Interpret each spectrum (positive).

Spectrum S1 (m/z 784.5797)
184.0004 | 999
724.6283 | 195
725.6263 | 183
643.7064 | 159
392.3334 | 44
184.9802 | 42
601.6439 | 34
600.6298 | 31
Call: Ion C44H83NO8P+, likely [M+H]+ of C44H82NO8P; structure open. This scan alone may not settle the call. (p = 0.73). Observed at 63.3 min.

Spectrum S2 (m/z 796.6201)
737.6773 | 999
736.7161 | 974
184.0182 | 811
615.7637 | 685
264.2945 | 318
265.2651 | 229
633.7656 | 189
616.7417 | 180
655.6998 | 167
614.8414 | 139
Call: Tentative composition C46H87NO7P+. Much of the strong signal is not assigned to this ion. Observed at 63.4 min.

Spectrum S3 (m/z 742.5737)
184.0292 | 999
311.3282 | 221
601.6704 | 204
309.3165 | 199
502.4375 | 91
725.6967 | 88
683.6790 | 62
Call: Peaks explained: 502.4375 C29H61NO3P+, 309.3165 C21H41O+. Tentative composition C42H81NO7P+. (p = 0.66). Observed at 63.5 min.

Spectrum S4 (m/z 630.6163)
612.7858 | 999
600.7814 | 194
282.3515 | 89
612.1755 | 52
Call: Ion formula C42H80NO2+; adduct and structure open. This scan alone may not settle the call. Much of the strong signal is not assigned to this ion. Observed at 63.5 min.

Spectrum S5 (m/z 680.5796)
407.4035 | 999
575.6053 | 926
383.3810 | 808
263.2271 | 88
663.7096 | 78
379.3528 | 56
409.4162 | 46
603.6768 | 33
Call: Ion formula C41H78NO6+; adduct and structure open. This scan alone may not settle the call. Much of the strong signal is not assigned to this ion. Observed at 63.6 min.

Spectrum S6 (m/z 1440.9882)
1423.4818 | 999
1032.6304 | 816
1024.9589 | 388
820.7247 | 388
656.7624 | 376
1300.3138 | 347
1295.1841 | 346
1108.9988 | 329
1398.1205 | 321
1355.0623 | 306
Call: Tentative composition C79H144NO17P2+. Much of the strong signal is not assigned to this ion. Observed at 63.7 min.

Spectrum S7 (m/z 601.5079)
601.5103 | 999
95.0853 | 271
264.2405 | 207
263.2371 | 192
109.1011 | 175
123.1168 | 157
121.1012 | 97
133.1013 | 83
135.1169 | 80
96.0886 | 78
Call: Small ions: 135.1169 C10H15+, 133.1013 C10H13+, 123.1168 C9H15+, 121.1012 C9H13+, 109.1011 C8H13+, 95.0853 C7H11+. No confident formula. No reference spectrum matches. Observed at 63.8 min.

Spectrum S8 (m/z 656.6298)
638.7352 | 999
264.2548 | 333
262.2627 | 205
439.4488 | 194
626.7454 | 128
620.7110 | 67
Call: Ion formula C44H82NO2+; adduct and structure open. This scan alone may not settle the call. Much of the strong signal is not assigned to this ion. Observed at 64.1 min.

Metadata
Organism or sample type: Papio anubis
MS platform: LTQ Orbitrap Velos (Thermo Scientific)
Material: fetal cardiac tissue
Data set: MetaboLights MTBLS426 - GNPS Sexual dimorphism in the fetal cardiac response to maternal nutrient restriction.
Tags: Papio anubis
Accession: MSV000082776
